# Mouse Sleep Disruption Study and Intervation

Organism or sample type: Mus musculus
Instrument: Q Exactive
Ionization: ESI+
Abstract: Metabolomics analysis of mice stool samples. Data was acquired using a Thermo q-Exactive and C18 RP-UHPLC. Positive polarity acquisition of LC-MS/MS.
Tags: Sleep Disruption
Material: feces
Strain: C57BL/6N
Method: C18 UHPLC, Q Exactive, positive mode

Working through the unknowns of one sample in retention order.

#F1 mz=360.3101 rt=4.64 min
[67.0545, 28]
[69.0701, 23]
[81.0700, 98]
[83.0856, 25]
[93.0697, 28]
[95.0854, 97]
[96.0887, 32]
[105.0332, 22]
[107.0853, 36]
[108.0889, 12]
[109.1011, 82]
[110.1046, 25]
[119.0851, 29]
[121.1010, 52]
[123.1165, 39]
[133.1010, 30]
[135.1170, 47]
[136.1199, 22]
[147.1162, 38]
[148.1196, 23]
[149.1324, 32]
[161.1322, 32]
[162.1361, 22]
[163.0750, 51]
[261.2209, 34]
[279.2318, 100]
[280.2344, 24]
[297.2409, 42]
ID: C20H42NO4+; most likely C20H38O4 as [M+NH4]+. No structure assigned. Confidence 0.85.
Fragment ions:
67.0545 C5H7+
69.0701 C5H9+
81.0700 C6H9+
83.0856 C6H11+
93.0697 C7H9+
95.0854 C7H11+
105.0332 C7H5O+
107.0853 C8H11+
109.1011 C8H13+
119.0851 C9H11+
121.1010 C9H13+
123.1165 C9H15+
133.1010 C10H13+
135.1170 C10H15+
147.1162 C11H15+
149.1324 C11H17+
161.1322 C12H17+ loss of C8H25NO4
261.2209 C18H29O+ loss of C2H13NO3
279.2318 C18H31O2+ loss of C2H11NO2
297.2409 C18H33O3+ loss of C2H9NO

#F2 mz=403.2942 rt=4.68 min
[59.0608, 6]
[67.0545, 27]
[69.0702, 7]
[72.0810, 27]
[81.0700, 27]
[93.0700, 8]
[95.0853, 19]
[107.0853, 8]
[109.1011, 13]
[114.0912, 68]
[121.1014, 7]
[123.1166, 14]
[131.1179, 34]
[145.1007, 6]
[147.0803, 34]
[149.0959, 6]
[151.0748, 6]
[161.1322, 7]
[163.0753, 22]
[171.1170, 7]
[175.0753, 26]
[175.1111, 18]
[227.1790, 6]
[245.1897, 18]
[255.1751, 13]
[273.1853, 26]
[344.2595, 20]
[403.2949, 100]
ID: Tentative composition C24H39N2O3+. Confidence 0.52.
Fragment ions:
59.0608 C2H7N2+
67.0545 C5H7+
69.0702 C5H9+
72.0810 C4H10N+
81.0700 C6H9+
93.0700 C7H9+
95.0853 C7H11+
107.0853 C8H11+
109.1011 C8H13+
114.0912 C6H12NO+
121.1014 C9H13+
123.1166 C9H15+
131.1179 C6H15N2O+
145.1007 C11H13+
147.0803 C10H11O+
149.0959 C10H13O+
151.0748 C9H11O2+
161.1322 C12H17+
163.0753 C10H11O2+
171.1170 C13H15+
175.0753 C11H11O2+
175.1111 C12H15O+
227.1790 C17H23+ loss of C7H16N2O3
245.1897 C17H25O+ loss of C7H14N2O2
255.1751 C18H23O+ loss of C6H16N2O2
273.1853 C18H25O2+ loss of C6H14N2O
344.2595 C22H34NO2+ loss of C2H5NO
403.2949 C24H39N2O3+ (precursor)

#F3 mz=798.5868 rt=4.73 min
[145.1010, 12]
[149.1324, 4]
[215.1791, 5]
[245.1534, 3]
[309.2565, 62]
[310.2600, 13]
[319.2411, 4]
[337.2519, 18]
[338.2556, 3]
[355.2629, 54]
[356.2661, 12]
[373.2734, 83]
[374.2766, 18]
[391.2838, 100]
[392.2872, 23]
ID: Likely 12-Ketolithocholic acid, CC(CCC(=O)O)C1CCC2C3CCC4CC(O)CCC4(C)C3CC(=O)C12C or a close isomer (C24H38O4, [2M+NH4]+). Class: Steroids and steroid derivatives. Another ion of the same compound would help confirm this. Confidence 0.78.
Fragment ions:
145.1010 C11H13+
149.1324 C11H17+
215.1791 C16H23+
309.2565 C23H33+
319.2411 C24H31+
337.2519 C24H33O+
355.2629 C24H35O2+
373.2734 C24H37O3+
391.2838 C24H39O4+

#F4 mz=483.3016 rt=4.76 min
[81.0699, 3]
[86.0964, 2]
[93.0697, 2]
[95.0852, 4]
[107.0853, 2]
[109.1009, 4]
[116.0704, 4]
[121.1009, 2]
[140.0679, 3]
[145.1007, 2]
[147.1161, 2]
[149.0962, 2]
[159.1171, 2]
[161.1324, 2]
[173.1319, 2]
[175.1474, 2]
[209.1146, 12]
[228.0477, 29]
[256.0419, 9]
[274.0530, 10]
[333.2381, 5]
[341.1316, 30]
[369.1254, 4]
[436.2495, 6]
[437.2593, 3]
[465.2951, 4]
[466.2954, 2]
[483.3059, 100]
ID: Losses from the precursor: C2H6O to 437.2593. By mass alone: 173.1319 C13H17+, 161.1324 C12H17+, 159.1171 C12H15+, 147.1161 C11H15+, 145.1007 C11H13+, 121.1009 C9H13+, 116.0704 C5H10NO2+, 109.1009 C8H13+, 107.0853 C8H11+, 95.0852 C7H11+, 93.0697 C7H9+, 86.0964 C5H12N+, 81.0699 C6H9+.

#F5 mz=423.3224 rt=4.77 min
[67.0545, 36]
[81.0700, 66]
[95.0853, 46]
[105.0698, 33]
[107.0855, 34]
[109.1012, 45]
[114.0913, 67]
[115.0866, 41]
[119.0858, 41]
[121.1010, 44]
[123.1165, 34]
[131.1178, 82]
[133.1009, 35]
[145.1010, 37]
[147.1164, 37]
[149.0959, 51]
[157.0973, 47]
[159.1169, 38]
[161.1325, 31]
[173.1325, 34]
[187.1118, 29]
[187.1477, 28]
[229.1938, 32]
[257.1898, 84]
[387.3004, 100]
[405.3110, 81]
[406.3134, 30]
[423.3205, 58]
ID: C24H43N2O4+; most likely C24H42N2O4 as [M+H]+. No structure assigned. A better scan would help confirm this. Confidence 0.81.
Fragment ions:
67.0545 C5H7+
81.0700 C6H9+
95.0853 C7H11+
105.0698 C8H9+
107.0855 C8H11+
109.1012 C8H13+
114.0913 C6H12NO+
115.0866 C5H11N2O+
119.0858 C9H11+
121.1010 C9H13+
123.1165 C9H15+
131.1178 C6H15N2O+
133.1009 C10H13+
145.1010 C11H13+
147.1164 C11H15+
149.0959 C10H13O+
157.0973 C7H13N2O2+
159.1169 C12H15+
161.1325 C12H17+
173.1325 C13H17+
187.1118 C13H15O+
187.1477 C14H19+
229.1938 C17H25+ loss of C7H18N2O4
387.3004 C24H39N2O2+ loss of 2 H2O
405.3110 C24H41N2O3+ loss of H2O
423.3205 C24H43N2O4+ (precursor)

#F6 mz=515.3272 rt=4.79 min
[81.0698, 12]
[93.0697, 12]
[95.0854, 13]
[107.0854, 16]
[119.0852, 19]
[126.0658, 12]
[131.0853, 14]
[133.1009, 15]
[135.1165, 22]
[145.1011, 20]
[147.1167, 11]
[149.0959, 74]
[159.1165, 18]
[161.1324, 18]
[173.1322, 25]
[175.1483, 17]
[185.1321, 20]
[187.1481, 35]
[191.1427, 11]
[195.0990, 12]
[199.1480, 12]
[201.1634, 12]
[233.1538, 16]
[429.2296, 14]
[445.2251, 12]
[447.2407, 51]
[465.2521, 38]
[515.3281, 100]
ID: By mass alone: 173.1322 C13H17+, 161.1324 C12H17+, 159.1165 C12H15+, 147.1167 C11H15+, 145.1011 C11H13+, 135.1165 C10H15+, 133.1009 C10H13+, 131.0853 C10H11+, 126.0658 C5H8N3O+, 119.0852 C9H11+, 107.0854 C8H11+, 95.0854 C7H11+, 93.0697 C7H9+, 81.0698 C6H9+.

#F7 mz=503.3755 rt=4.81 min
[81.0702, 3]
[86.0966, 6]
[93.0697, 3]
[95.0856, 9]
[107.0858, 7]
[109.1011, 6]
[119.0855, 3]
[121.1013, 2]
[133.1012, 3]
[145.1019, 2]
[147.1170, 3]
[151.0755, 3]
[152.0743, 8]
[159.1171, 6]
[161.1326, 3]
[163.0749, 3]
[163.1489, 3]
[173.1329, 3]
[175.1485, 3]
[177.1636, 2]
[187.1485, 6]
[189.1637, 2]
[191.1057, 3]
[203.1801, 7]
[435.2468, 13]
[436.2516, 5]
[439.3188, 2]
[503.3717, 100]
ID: By mass alone: 173.1329 C13H17+, 163.1489 C12H19+, 161.1326 C12H17+, 159.1171 C12H15+, 147.1170 C11H15+, 145.1019 C11H13+, 133.1012 C10H13+, 121.1013 C9H13+, 119.0855 C9H11+, 109.1011 C8H13+, 107.0858 C8H11+, 95.0856 C7H11+, 93.0697 C7H9+, 86.0966 C5H12N+, 81.0702 C6H9+. Possible markers: 86.0966 (leucine or isoleucine immonium).

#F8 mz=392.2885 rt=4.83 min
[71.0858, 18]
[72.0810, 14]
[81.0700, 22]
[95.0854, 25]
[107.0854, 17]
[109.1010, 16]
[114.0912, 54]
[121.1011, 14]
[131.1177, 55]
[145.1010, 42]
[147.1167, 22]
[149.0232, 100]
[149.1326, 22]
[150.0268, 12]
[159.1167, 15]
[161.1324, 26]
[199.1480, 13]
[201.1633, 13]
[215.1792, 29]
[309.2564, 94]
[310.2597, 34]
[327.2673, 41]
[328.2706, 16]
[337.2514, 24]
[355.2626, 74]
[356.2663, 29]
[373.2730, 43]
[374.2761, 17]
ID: [M+H]+ of C24H38O4; a weak lead is 12-Ketolithocholic acid, CC(CCC(=O)O)C1CCC2C3CCC4CC(O)CCC4(C)C3CC(=O)C12C or something close to it. Class: Steroids and steroid derivatives. What was isolated is the M+1 isotope of that ion. Confidence 0.61.

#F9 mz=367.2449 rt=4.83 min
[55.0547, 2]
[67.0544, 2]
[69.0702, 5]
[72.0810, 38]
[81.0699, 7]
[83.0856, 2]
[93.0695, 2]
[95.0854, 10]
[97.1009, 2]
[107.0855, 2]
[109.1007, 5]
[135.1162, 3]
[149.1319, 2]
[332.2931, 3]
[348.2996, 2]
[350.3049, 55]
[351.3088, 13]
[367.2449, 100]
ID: Composition C19H36NaO5+; not identified further.

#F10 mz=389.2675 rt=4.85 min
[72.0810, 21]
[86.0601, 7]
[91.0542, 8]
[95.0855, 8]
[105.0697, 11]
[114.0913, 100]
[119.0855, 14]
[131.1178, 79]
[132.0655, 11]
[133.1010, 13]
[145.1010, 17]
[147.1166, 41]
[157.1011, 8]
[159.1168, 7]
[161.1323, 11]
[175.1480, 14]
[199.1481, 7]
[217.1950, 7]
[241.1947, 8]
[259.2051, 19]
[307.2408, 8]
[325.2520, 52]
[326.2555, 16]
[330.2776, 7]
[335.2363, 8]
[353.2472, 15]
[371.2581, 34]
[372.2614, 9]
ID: C24H37O4+; most likely C24H36O4 as [M+H]+. No structure assigned. Class: Steroids and steroid derivatives. Confidence 0.73.
Ranked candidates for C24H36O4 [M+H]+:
43% 3,12-Diketocholanic acid, CC(CCC(=O)O)C1CCC2C3CCC4CC(=O)CCC4(C)C3CC(=O)C12C
3% 3,6-Diketocholanic acid, CC(CCC(=O)O)C1CCC2C3CC(=O)C4CC(=O)CCC4(C)C3CCC12C
3% 3beta-Hydroxy-19-oxochol-5-en-24-oic Acid, CC(CCC(=O)O)C1CCC2C3CC=C4CC(O)CCC4(C=O)C3CCC12C
51% not listed
Fragment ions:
91.0542 C7H7+
95.0855 C7H11+
105.0697 C8H9+
119.0855 C9H11+
133.1010 C10H13+
145.1010 C11H13+
147.1166 C11H15+
157.1011 C12H13+
159.1168 C12H15+
161.1323 C12H17+
175.1480 C13H19+
199.1481 C15H19+ loss of C9H18O4
217.1950 C16H25+ loss of C8H12O4
241.1947 C18H25+ loss of C6H12O4
259.2051 C18H27O+ loss of C6H10O3
307.2408 C23H31+ loss of CH6O4
325.2520 C23H33O+ loss of CH2O2 + H2O
335.2363 C24H31O+ loss of 3 H2O
353.2472 C24H33O2+ loss of 2 H2O
371.2581 C24H35O3+ loss of H2O

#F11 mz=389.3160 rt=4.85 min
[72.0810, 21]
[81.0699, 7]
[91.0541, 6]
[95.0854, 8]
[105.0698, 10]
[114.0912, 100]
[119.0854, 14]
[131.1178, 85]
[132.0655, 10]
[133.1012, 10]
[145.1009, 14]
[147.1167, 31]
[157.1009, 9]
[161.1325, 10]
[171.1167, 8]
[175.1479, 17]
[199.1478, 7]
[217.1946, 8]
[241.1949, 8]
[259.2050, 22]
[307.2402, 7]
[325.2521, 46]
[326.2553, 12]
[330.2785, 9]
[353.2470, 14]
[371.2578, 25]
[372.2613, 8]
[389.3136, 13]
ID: Candidate ion formulas, none certain: C24H41N2O2+ 0.27. By mass alone: 171.1167 C13H15+, 161.1325 C12H17+, 157.1009 C12H13+, 147.1167 C11H15+, 145.1009 C11H13+, 133.1012 C10H13+, 132.0655 C5H10NO3+, 119.0854 C9H11+, 105.0698 C8H9+, 95.0854 C7H11+, 91.0541 C7H7+, 81.0699 C6H9+, 72.0810 C4H10N+.

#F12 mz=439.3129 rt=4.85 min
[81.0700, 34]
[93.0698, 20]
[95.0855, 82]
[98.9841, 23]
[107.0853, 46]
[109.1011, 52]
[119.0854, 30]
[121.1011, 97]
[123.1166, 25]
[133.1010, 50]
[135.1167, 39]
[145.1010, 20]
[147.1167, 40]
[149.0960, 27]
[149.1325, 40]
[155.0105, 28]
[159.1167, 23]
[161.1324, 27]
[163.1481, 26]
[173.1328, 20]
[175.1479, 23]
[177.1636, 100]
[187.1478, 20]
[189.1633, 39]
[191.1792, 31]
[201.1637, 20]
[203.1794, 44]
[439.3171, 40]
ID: Candidate ion formulas, none certain: C24H43N2O5+ 0.10. By mass alone: 173.1328 C13H17+, 163.1481 C12H19+, 161.1324 C12H17+, 159.1167 C12H15+, 149.1325 C11H17+, 147.1167 C11H15+, 145.1010 C11H13+, 135.1167 C10H15+, 133.1010 C10H13+, 123.1166 C9H15+, 121.1011 C9H13+, 119.0854 C9H11+, 109.1011 C8H13+, 107.0853 C8H11+, 95.0855 C7H11+, 93.0698 C7H9+, 81.0700 C6H9+.

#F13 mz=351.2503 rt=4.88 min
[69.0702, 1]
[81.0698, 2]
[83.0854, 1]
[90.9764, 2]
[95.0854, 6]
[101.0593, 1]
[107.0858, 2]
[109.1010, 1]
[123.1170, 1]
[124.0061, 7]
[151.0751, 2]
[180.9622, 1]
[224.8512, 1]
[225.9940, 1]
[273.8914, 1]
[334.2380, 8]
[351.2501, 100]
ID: Composition C21H35O4+; not identified further. A better scan would help confirm this.

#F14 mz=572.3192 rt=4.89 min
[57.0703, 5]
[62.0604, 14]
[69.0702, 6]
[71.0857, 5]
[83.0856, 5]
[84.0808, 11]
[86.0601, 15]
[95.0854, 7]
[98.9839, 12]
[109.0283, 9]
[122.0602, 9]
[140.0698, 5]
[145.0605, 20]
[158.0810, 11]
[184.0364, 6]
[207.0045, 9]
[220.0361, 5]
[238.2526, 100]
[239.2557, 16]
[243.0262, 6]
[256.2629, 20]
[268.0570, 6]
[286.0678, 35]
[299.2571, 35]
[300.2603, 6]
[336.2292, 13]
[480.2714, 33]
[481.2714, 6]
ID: By mass alone: 145.0605 C5H9N2O3+, 95.0854 C7H11+, 86.0601 C4H8NO+, 84.0808 C5H10N+, 83.0856 C6H11+, 69.0702 C5H9+, 62.0604 C2H8NO+.

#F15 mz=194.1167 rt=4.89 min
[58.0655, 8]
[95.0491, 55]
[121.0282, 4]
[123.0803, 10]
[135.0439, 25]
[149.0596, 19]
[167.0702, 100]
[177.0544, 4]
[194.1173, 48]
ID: Composition C11H16NO2+; not identified further.
